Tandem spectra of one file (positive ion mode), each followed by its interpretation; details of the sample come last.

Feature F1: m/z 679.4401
Peak: 89.0607, Intensity: 57;
Peak: 95.0871, Intensity: 49;
Peak: 117.0922, Intensity: 52;
Peak: 125.0954, Intensity: 49 = C8H13O+;
Peak: 133.0854, Intensity: 156;
Peak: 146.0961, Intensity: 43;
Peak: 177.1123, Intensity: 114;
Peak: 191.1267, Intensity: 50 = C9H19O4+;
Peak: 197.0765, Intensity: 48;
Peak: 211.0931, Intensity: 132 = C9H16NaO4+;
Peak: 227.1275, Intensity: 49 = C12H19O4+;
Peak: 239.1412, Intensity: 43 = C15H20NaO+;
Peak: 243.1238, Intensity: 41 = C12H19O5+;
Peak: 281.2502, Intensity: 62;
Peak: 283.2629, Intensity: 872;
Peak: 284.2662, Intensity: 164;
Peak: 305.1499, Intensity: 55;
Peak: 333.1889, Intensity: 77;
Peak: 347.1996, Intensity: 49;
Peak: 367.2124, Intensity: 49 = C20H31O6+;
Peak: 375.2014, Intensity: 66;
Peak: 377.2138, Intensity: 102 = C16H34NaO8+;
Peak: 421.2356, Intensity: 72;
Peak: 422.2437, Intensity: 41;
Peak: 423.1996, Intensity: 50 = C20H32NaO8+;
Peak: 469.3586, Intensity: 46;
Peak: 491.3379, Intensity: 119 = C29H47O6+;
Peak: 492.3467, Intensity: 51;
Peak: 495.2640, Intensity: 52;
Peak: 505.3486, Intensity: 168 = C28H50NaO6+;
Peak: 543.3618, Intensity: 46;
Peak: 551.3235, Intensity: 72;
Peak: 552.3248, Intensity: 44;
Peak: 607.3990, Intensity: 43;
Peak: 677.4583, Intensity: 94;
Peak: 679.4394, Intensity: 999 = C36H64NaO10+ precursor
-> Tentative composition C36H64NaO10+. RT = 8.1 min

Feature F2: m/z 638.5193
Peak: 83.0855, Intensity: 107 = C6H11+;
Peak: 89.0610, Intensity: 416;
Peak: 95.0869, Intensity: 146;
Peak: 97.1009, Intensity: 113 = C7H13+;
Peak: 109.1017, Intensity: 215 = C8H13+;
Peak: 111.1167, Intensity: 342 = C8H15+;
Peak: 117.0918, Intensity: 96 = C6H13O2+;
Peak: 123.1174, Intensity: 180 = C9H15+;
Peak: 125.1319, Intensity: 110 = C9H17+;
Peak: 131.0719, Intensity: 172;
Peak: 133.0855, Intensity: 999;
Peak: 177.0881, Intensity: 83;
Peak: 177.1119, Intensity: 440;
Peak: 195.1160, Intensity: 86 = C15H15+;
Peak: 211.0954, Intensity: 103 = C11H15O4+;
Peak: 221.1383, Intensity: 105;
Peak: 239.1478, Intensity: 98 = C10H23O6+;
Peak: 271.1658, Intensity: 84;
Peak: 277.2875, Intensity: 105 = C20H37+;
Peak: 283.1748, Intensity: 115 = C12H27O7+;
Peak: 283.2651, Intensity: 327;
Peak: 284.2620, Intensity: 95;
Peak: 289.1646, Intensity: 132 = C14H25O6+;
Peak: 313.2730, Intensity: 120 = C19H37O3+;
Peak: 345.1878, Intensity: 93;
Peak: 371.2281, Intensity: 127 = C16H35O9+;
Peak: 381.1923, Intensity: 131;
Peak: 391.2273, Intensity: 93;
Peak: 467.3622, Intensity: 96;
Peak: 567.3969, Intensity: 84;
Peak: 621.4888, Intensity: 215;
Peak: 622.4956, Intensity: 124;
Peak: 635.4402, Intensity: 155;
Peak: 636.0672, Intensity: 156;
Peak: 636.4129, Intensity: 160;
Peak: 636.4453, Intensity: 242
-> Tentatively CCCCCCCCC=CCCCCCCCCOCCOCCOCCOCCOCCOCCOCCOCCO or a related isomer (C34H68O9, [M+NH4]+). Confidence 0.51. RT = 7.9 min.
Structure candidates for C34H68O9 [M+NH4]+, most likely first: CCCCCCCCC=CCCCCCCCCOCCOCCOCCOCCOCCOCCOCCOCCO: 51%; CCCCCCCCC=CCCCCCCCCC(O)COCCOCCOCCOCCOCCOCCOCCO: 14%; none of these: 35%

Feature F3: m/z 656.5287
Peak: 85.1009, Intensity: 101 = C6H13+;
Peak: 89.0596, Intensity: 423;
Peak: 109.1012, Intensity: 157 = C8H13+;
Peak: 111.0836, Intensity: 76;
Peak: 111.1195, Intensity: 211;
Peak: 117.0905, Intensity: 102 = C6H13O2+;
Peak: 133.0865, Intensity: 999;
Peak: 177.1130, Intensity: 507;
Peak: 178.1104, Intensity: 88;
Peak: 187.1506, Intensity: 112;
Peak: 191.1776, Intensity: 88;
Peak: 193.1157, Intensity: 76;
Peak: 199.1280, Intensity: 123;
Peak: 211.0956, Intensity: 377 = C11H15O4+;
Peak: 212.1008, Intensity: 82;
Peak: 221.1374, Intensity: 114;
Peak: 225.2589, Intensity: 78 = C16H33+;
Peak: 265.1635, Intensity: 82 = C12H25O6+;
Peak: 283.2598, Intensity: 287;
Peak: 284.1764, Intensity: 108 = C19H24O2+•;
Peak: 284.2645, Intensity: 89;
Peak: 311.2906, Intensity: 160;
Peak: 313.3060, Intensity: 177;
Peak: 327.1977, Intensity: 129;
Peak: 339.1318, Intensity: 76;
Peak: 377.2148, Intensity: 78;
Peak: 415.2549, Intensity: 129 = C18H39O10+;
Peak: 466.3423, Intensity: 153;
Peak: 639.5007, Intensity: 123 = C34H71O10+;
Peak: 640.5075, Intensity: 112;
Peak: 647.3569, Intensity: 84;
Peak: 653.4486, Intensity: 373;
Peak: 653.7569, Intensity: 88;
Peak: 654.4492, Intensity: 306;
Peak: 654.4639, Intensity: 233;
Peak: 656.5310, Intensity: 216 = C34H74NO10+ precursor
-> C34H74NO10+; most likely C34H70O10 as [M+NH4]+. No structure assigned. Likely class: Organooxygen compounds. Confidence 0.81. RT = 7.8 min.
Structure candidates for C34H70O10 [M+NH4]+, most likely first: CCCCCCCCCCCCCCCCOCCOCCOCCOCCOCCOCCOCCOCCOCCO: 47%; CCCCCCCCOCCOCCOCCOCCOCCOCCOCCOCCOCCOCCCCCCCC: 4%; CCCCCCCCCCOCCOCCOCCOCCOCCOCCOCCOCCOCCOCCCCCC: 3%; none of these: 46%

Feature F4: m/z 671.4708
Peak: 89.0601, Intensity: 66;
Peak: 97.1026, Intensity: 83;
Peak: 107.0847, Intensity: 35;
Peak: 109.1024, Intensity: 57;
Peak: 125.0964, Intensity: 381 = C8H13O+;
Peak: 126.0999, Intensity: 48;
Peak: 133.0859, Intensity: 73;
Peak: 135.0804, Intensity: 46 = C9H11O+;
Peak: 153.0931, Intensity: 68;
Peak: 171.1011, Intensity: 161 = C9H15O3+;
Peak: 177.1098, Intensity: 69;
Peak: 189.1124, Intensity: 377 = C9H17O4+;
Peak: 190.1174, Intensity: 64;
Peak: 213.1046, Intensity: 36;
Peak: 227.1274, Intensity: 999 = C12H19O4+;
Peak: 228.1314, Intensity: 138;
Peak: 239.2368, Intensity: 87 = C16H31O+;
Peak: 245.1366, Intensity: 111;
Peak: 283.2628, Intensity: 453;
Peak: 284.2646, Intensity: 102;
Peak: 313.2692, Intensity: 51;
Peak: 333.1867, Intensity: 42 = C23H25O2+;
Peak: 361.2198, Intensity: 41;
Peak: 377.2137, Intensity: 37;
Peak: 397.2212, Intensity: 365 = C21H33O7+;
Peak: 398.2254, Intensity: 75;
Peak: 399.2220, Intensity: 43 = C17H35O10+;
Peak: 415.2318, Intensity: 254 = C21H35O8+;
Peak: 416.2362, Intensity: 87;
Peak: 483.3670, Intensity: 390 = C28H51O6+;
Peak: 484.3701, Intensity: 105;
Peak: 653.4608, Intensity: 144 = C37H65O9+;
Peak: 654.4643, Intensity: 101;
Peak: 669.4305, Intensity: 115;
Peak: 669.4984, Intensity: 36;
Peak: 669.9287, Intensity: 41
-> Tentative composition C37H67O10+. RT = 8.2 min

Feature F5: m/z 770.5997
Peak: 89.0606, Intensity: 184 = C4H9O2+;
Peak: 95.0857, Intensity: 49 = C7H11+;
Peak: 97.1021, Intensity: 101 = C7H13+;
Peak: 109.1019, Intensity: 75 = C8H13+;
Peak: 111.1175, Intensity: 116 = C8H15+;
Peak: 117.0922, Intensity: 48;
Peak: 125.1340, Intensity: 37;
Peak: 131.0720, Intensity: 36;
Peak: 133.0862, Intensity: 370 = C6H13O3+;
Peak: 134.0902, Intensity: 64;
Peak: 137.1325, Intensity: 36;
Peak: 139.1533, Intensity: 31;
Peak: 175.0978, Intensity: 41;
Peak: 177.1128, Intensity: 238 = C8H17O4+;
Peak: 193.1957, Intensity: 32;
Peak: 221.1376, Intensity: 78 = C10H21O5+;
Peak: 239.1440, Intensity: 30;
Peak: 239.2367, Intensity: 31;
Peak: 265.1633, Intensity: 40 = C12H25O6+;
Peak: 283.1734, Intensity: 61 = C12H27O7+;
Peak: 283.2631, Intensity: 999;
Peak: 284.2668, Intensity: 245;
Peak: 309.1927, Intensity: 44 = C14H29O7+;
Peak: 311.2953, Intensity: 49;
Peak: 327.1989, Intensity: 49;
Peak: 339.3257, Intensity: 78 = C22H43O2+;
Peak: 340.3258, Intensity: 30;
Peak: 371.2296, Intensity: 31;
Peak: 377.2180, Intensity: 37;
Peak: 384.3527, Intensity: 31;
Peak: 503.3085, Intensity: 51 = C22H47O12+;
Peak: 753.5720, Intensity: 143 = C40H81O12+;
Peak: 754.5749, Intensity: 46;
Peak: 755.5825, Intensity: 30;
Peak: 767.4855, Intensity: 34;
Peak: 770.5988, Intensity: 189 = C40H84NO12+ precursor
-> C40H84NO12+; most likely C40H80O12 as [M+NH4]+. No structure assigned. This scan alone may not settle the call. Confidence 0.90. RT = 7.9 min.
Structure candidates for C40H80O12 [M+NH4]+, most likely first: CCCCCCCCC=CCCCCCCCCOCCOCCOCCOCCOCCOCCOCCOCCOCCOCCOCCO (in silico): 18%; none of these: 82%

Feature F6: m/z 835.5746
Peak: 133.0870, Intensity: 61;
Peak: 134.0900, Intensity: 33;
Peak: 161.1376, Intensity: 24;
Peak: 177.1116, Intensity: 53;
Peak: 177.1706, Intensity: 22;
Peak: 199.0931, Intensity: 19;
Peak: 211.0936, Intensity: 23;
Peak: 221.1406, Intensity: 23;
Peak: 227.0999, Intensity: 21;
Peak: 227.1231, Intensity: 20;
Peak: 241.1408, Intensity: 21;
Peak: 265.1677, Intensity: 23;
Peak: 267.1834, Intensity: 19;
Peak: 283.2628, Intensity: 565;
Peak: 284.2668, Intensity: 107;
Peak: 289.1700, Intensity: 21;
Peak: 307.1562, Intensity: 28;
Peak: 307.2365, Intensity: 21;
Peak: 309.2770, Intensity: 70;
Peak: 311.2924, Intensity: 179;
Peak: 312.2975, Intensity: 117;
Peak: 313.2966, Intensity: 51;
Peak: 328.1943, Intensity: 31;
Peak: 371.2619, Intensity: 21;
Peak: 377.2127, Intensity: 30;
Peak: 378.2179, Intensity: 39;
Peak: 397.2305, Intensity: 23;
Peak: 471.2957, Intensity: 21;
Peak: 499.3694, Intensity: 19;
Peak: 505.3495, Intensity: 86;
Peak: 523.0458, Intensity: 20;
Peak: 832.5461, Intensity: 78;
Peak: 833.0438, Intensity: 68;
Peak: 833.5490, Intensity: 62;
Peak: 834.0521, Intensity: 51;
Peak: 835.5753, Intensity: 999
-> Composition C42H84NaO14+; not identified further. Another ion of the same compound would help confirm this. RT = 8.0 min

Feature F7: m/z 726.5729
Peak: 89.0606, Intensity: 276;
Peak: 90.0644, Intensity: 65;
Peak: 95.0864, Intensity: 105 = C7H11+;
Peak: 97.1009, Intensity: 258 = C7H13+;
Peak: 109.1012, Intensity: 82 = C8H13+;
Peak: 111.1164, Intensity: 125 = C8H15+;
Peak: 123.1176, Intensity: 101 = C9H15+;
Peak: 125.1312, Intensity: 63;
Peak: 133.0861, Intensity: 999;
Peak: 137.1325, Intensity: 107 = C10H17+;
Peak: 151.0970, Intensity: 75 = C6H15O4+;
Peak: 151.1490, Intensity: 63 = C11H19+;
Peak: 165.1657, Intensity: 61;
Peak: 177.1131, Intensity: 502;
Peak: 179.1258, Intensity: 75;
Peak: 184.0738, Intensity: 79;
Peak: 219.1211, Intensity: 73;
Peak: 221.1363, Intensity: 184;
Peak: 222.1443, Intensity: 83;
Peak: 277.2897, Intensity: 107 = C20H37+;
Peak: 278.2453, Intensity: 73;
Peak: 283.1784, Intensity: 129 = C15H25NO4+•;
Peak: 283.2643, Intensity: 987;
Peak: 284.2662, Intensity: 111;
Peak: 295.2996, Intensity: 78 = C20H39O+;
Peak: 311.2953, Intensity: 85;
Peak: 313.2698, Intensity: 76;
Peak: 327.1951, Intensity: 68 = C21H27O3+;
Peak: 339.3281, Intensity: 90 = C22H43O2+;
Peak: 377.2109, Intensity: 89;
Peak: 459.2817, Intensity: 69 = C20H43O11+;
Peak: 709.5444, Intensity: 105 = C38H77O11+;
Peak: 710.5499, Intensity: 132;
Peak: 723.4848, Intensity: 89;
Peak: 724.5103, Intensity: 78;
Peak: 726.5718, Intensity: 237 = C38H80NO11+ precursor
-> C38H80NO11+; most likely C38H76O11 as [M+NH4]+. No structure assigned. Confidence 0.74. RT = 7.9 min.
Structure candidates for C38H76O11 [M+NH4]+, most likely first: CCCCCCCCC=CCCCCCCCCOCCOCCOCCOCCOCCOCCOCCOCCOCCOCCO: 40%; CCCCCCCCCCCCCCCCCCOCCOCCOCCOC=COCCOCCOCCOCCOCCOCCO: 9%; none of these: 51%

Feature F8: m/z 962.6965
Peak: 89.0606, Intensity: 39;
Peak: 111.0774, Intensity: 12;
Peak: 131.0673, Intensity: 10;
Peak: 133.0863, Intensity: 129 = C6H13O3+;
Peak: 175.0939, Intensity: 17;
Peak: 177.1120, Intensity: 69 = C8H17O4+;
Peak: 178.1167, Intensity: 11;
Peak: 219.1218, Intensity: 14;
Peak: 221.1383, Intensity: 16;
Peak: 265.1662, Intensity: 13;
Peak: 267.2646, Intensity: 10;
Peak: 283.1774, Intensity: 12;
Peak: 283.2616, Intensity: 76;
Peak: 284.2642, Intensity: 24;
Peak: 309.1976, Intensity: 12;
Peak: 309.2768, Intensity: 37;
Peak: 311.2316, Intensity: 13;
Peak: 311.2934, Intensity: 999;
Peak: 312.2973, Intensity: 216;
Peak: 313.3024, Intensity: 24;
Peak: 327.2050, Intensity: 11;
Peak: 353.2102, Intensity: 14;
Peak: 355.3199, Intensity: 26;
Peak: 391.2069, Intensity: 13;
Peak: 441.2658, Intensity: 11;
Peak: 443.3712, Intensity: 28;
Peak: 449.3250, Intensity: 10;
Peak: 537.3629, Intensity: 11;
Peak: 945.6683, Intensity: 33;
Peak: 946.6693, Intensity: 20;
Peak: 960.7145, Intensity: 11;
Peak: 961.0923, Intensity: 14;
Peak: 962.6977, Intensity: 86 = C48H100NO17+ precursor
-> C48H100NO17+; most likely C48H96O17 as [M+NH4]+. No structure assigned. Confidence 0.81. RT = 7.9 min.
Structure candidates for C48H96O17 [M+NH4]+, most likely first: CCCCCCCCCCCCCCCCCC(=O)OCCOCCOCCOCCOCCOCCOCCOCCOCCOCCOCCOCCOCCOCCOCCO (in silico): 16%; none of these: 84%

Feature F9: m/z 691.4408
Peak: 89.0611, Intensity: 70;
Peak: 125.0978, Intensity: 24;
Peak: 133.0866, Intensity: 83;
Peak: 177.1107, Intensity: 103;
Peak: 184.0738, Intensity: 34;
Peak: 189.1156, Intensity: 32;
Peak: 193.0781, Intensity: 23;
Peak: 209.0782, Intensity: 127 = C9H14NaO4+;
Peak: 210.0774, Intensity: 29;
Peak: 211.0617, Intensity: 29;
Peak: 211.0968, Intensity: 36;
Peak: 227.1290, Intensity: 75 = C12H19O4+;
Peak: 283.2627, Intensity: 999;
Peak: 284.2663, Intensity: 223;
Peak: 311.2921, Intensity: 31;
Peak: 327.2876, Intensity: 33;
Peak: 377.2133, Intensity: 53;
Peak: 391.2267, Intensity: 35;
Peak: 421.2431, Intensity: 28;
Peak: 422.2426, Intensity: 24;
Peak: 435.1972, Intensity: 128 = C21H32NaO8+;
Peak: 435.2477, Intensity: 23;
Peak: 483.3632, Intensity: 54 = C26H52NaO6+;
Peak: 484.3705, Intensity: 24;
Peak: 485.3078, Intensity: 26;
Peak: 503.3358, Intensity: 87;
Peak: 505.3500, Intensity: 166;
Peak: 507.3476, Intensity: 25;
Peak: 509.2807, Intensity: 29;
Peak: 513.3435, Intensity: 30;
Peak: 551.3065, Intensity: 29;
Peak: 678.6146, Intensity: 24;
Peak: 689.4531, Intensity: 87;
Peak: 689.5090, Intensity: 120;
Peak: 689.7766, Intensity: 34;
Peak: 691.4401, Intensity: 794 = C37H64NaO10+ precursor
-> Tentative composition C37H64NaO10+. RT = 8.1 min

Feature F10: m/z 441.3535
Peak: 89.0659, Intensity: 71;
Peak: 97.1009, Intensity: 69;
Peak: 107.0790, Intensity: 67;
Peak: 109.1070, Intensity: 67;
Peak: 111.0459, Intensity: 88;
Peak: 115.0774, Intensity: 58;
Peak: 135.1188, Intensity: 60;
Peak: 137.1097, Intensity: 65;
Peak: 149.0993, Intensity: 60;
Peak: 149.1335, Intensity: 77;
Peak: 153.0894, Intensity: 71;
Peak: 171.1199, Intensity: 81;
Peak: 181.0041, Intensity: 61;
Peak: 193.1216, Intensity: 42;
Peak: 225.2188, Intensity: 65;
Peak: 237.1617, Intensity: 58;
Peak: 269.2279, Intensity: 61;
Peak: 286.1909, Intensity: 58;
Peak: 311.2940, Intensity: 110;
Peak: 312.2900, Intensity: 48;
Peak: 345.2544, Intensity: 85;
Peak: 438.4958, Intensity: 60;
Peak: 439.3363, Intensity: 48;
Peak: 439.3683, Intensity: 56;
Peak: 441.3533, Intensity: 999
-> Tentative composition C24H50NaO5+. Another ion of the same compound would help confirm this. RT = 7.9 min

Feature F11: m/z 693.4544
Peak: 89.0607, Intensity: 11;
Peak: 102.0687, Intensity: 15;
Peak: 123.1159, Intensity: 16 = C9H15+;
Peak: 125.0982, Intensity: 17;
Peak: 133.0867, Intensity: 29;
Peak: 143.1060, Intensity: 14 = C8H15O2+;
Peak: 166.0908, Intensity: 13;
Peak: 171.0987, Intensity: 15 = C7H16NaO3+;
Peak: 177.1107, Intensity: 44;
Peak: 189.1112, Intensity: 19 = C9H17O4+;
Peak: 211.0950, Intensity: 56 = C9H16NaO4+;
Peak: 227.1261, Intensity: 48 = C10H20NaO4+;
Peak: 228.1315, Intensity: 19;
Peak: 239.2355, Intensity: 19 = C16H31O+;
Peak: 249.1085, Intensity: 15 = C12H18NaO4+;
Peak: 283.2619, Intensity: 236;
Peak: 284.2654, Intensity: 75;
Peak: 285.2693, Intensity: 15;
Peak: 311.2967, Intensity: 14;
Peak: 327.1939, Intensity: 12;
Peak: 331.1752, Intensity: 14 = C16H27O7+;
Peak: 333.1927, Intensity: 18 = C16H29O7+;
Peak: 375.1944, Intensity: 13;
Peak: 377.2158, Intensity: 24;
Peak: 398.2282, Intensity: 12;
Peak: 437.2176, Intensity: 106 = C21H34NaO8+;
Peak: 438.2207, Intensity: 23;
Peak: 483.3674, Intensity: 15;
Peak: 484.3641, Intensity: 30;
Peak: 505.3494, Intensity: 186;
Peak: 506.3506, Intensity: 60;
Peak: 538.8947, Intensity: 12;
Peak: 656.4467, Intensity: 12;
Peak: 690.4653, Intensity: 16;
Peak: 691.4667, Intensity: 26;
Peak: 693.4535, Intensity: 999 = C37H66NaO10+ precursor
-> Tentative composition C37H66NaO10+. RT = 8.2 min

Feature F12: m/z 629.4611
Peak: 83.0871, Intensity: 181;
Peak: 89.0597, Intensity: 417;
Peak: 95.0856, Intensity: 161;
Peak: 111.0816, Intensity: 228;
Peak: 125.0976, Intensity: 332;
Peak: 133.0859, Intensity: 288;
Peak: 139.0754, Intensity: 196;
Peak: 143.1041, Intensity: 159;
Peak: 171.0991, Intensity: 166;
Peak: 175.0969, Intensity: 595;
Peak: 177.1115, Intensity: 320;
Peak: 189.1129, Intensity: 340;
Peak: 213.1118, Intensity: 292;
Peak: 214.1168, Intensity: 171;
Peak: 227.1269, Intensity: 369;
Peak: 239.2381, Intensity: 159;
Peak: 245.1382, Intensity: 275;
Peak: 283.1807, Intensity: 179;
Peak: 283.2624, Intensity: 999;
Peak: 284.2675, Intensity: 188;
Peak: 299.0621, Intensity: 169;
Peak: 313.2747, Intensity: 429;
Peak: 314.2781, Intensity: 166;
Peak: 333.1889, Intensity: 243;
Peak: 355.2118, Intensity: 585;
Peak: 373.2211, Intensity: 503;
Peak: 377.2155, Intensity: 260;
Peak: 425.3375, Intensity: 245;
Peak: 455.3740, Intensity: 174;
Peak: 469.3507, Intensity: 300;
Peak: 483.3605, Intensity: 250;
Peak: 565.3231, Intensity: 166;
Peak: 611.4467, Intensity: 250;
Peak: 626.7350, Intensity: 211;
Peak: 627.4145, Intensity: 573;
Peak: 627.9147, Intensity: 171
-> Likely siloxane background ion. This scan alone may not settle the call. Confidence 0.93. RT = 8.1 min

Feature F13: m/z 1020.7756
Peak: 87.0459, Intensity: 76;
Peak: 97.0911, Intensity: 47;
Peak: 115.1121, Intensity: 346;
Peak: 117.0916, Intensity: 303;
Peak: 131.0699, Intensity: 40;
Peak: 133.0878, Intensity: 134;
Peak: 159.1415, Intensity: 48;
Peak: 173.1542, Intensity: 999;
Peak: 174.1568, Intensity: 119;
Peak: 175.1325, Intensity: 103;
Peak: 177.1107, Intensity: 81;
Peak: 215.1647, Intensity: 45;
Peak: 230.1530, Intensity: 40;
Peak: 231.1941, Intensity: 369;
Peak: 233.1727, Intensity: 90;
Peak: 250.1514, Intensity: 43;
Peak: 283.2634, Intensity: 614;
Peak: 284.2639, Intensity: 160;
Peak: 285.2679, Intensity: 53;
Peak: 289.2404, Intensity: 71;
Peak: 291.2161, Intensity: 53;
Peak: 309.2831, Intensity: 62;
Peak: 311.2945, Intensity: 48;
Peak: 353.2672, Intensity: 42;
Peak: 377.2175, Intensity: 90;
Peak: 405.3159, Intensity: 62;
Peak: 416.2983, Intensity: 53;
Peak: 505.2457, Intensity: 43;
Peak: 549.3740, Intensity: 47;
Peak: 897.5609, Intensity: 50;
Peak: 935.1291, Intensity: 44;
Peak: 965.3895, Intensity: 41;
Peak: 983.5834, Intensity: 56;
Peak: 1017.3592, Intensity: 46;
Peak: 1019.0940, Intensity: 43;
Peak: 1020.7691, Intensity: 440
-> Fragments with one fitting formula: 173.1542 C10H21O2+, 117.0916 C6H13O2+, 115.1121 C7H15O+. RT = 8.0 min

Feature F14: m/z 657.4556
Peak: 89.0617, Intensity: 90;
Peak: 107.0896, Intensity: 80;
Peak: 129.0924, Intensity: 77;
Peak: 133.0859, Intensity: 209;
Peak: 147.1049, Intensity: 62;
Peak: 157.0846, Intensity: 66;
Peak: 175.0986, Intensity: 129;
Peak: 177.1118, Intensity: 72;
Peak: 177.1667, Intensity: 62;
Peak: 189.1114, Intensity: 107 = C9H17O4+;
Peak: 213.1135, Intensity: 298 = C11H17O4+;
Peak: 227.1277, Intensity: 306 = C12H19O4+;
Peak: 239.2373, Intensity: 98 = C16H31O+;
Peak: 245.1433, Intensity: 75;
Peak: 283.1766, Intensity: 69 = C12H27O7+;
Peak: 283.2620, Intensity: 999;
Peak: 284.2668, Intensity: 125;
Peak: 285.2711, Intensity: 80;
Peak: 311.2928, Intensity: 127;
Peak: 312.2962, Intensity: 62;
Peak: 317.1736, Intensity: 62 = C19H25O4+;
Peak: 383.2074, Intensity: 218 = C20H31O7+;
Peak: 383.2580, Intensity: 67;
Peak: 384.2098, Intensity: 81;
Peak: 401.2201, Intensity: 185;
Peak: 421.2413, Intensity: 66 = C20H37O9+;
Peak: 455.3366, Intensity: 78 = C26H47O6+;
Peak: 457.2997, Intensity: 65 = C21H45O10+;
Peak: 463.2467, Intensity: 75;
Peak: 469.3535, Intensity: 161 = C27H49O6+;
Peak: 471.3386, Intensity: 81;
Peak: 483.3710, Intensity: 112 = C28H51O6+;
Peak: 625.3400, Intensity: 71;
Peak: 654.4518, Intensity: 68;
Peak: 655.4258, Intensity: 95;
Peak: 655.7573, Intensity: 92
-> Tentative composition C36H65O10+. RT = 8.1 min

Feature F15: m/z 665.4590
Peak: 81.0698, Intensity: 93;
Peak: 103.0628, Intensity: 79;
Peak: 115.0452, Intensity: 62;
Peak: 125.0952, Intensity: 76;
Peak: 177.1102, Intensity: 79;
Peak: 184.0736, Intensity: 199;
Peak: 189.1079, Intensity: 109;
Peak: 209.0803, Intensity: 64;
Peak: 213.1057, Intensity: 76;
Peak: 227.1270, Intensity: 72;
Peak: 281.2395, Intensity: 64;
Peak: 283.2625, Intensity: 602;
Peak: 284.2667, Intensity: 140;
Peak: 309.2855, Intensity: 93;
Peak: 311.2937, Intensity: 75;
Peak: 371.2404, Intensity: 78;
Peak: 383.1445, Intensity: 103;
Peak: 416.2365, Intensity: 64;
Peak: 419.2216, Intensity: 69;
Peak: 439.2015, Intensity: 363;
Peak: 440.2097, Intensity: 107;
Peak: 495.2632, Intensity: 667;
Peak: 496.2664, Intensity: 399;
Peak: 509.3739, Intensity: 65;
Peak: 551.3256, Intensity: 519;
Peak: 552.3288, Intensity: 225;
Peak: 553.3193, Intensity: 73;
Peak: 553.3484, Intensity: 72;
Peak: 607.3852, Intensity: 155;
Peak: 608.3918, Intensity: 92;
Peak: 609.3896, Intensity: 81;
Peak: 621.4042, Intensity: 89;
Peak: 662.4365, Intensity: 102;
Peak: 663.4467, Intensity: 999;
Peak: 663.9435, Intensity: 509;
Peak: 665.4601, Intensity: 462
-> Composition C36H66NaO9+; not identified further. This scan alone may not settle the call. RT = 8.2 min

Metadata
Organism: Homo sapiens
MS platform: maXis
Study design: Skin swab metabolomics from transplant recipients on immunosuppressant therapy. Swabs were taken from face, hand and axilla at two visits (clinic ). The design supports comparing body sites within the same subjects.
This injection: side: Left; time: lab visit; clinical group: transplant recipients, chronic illness; material: hand skin swab; method: reverse phase C18, ESI positive, maXis Impact HD; extract: methanol 100%; treatment: immunosuppressant therapy after organ transplant
Dataset: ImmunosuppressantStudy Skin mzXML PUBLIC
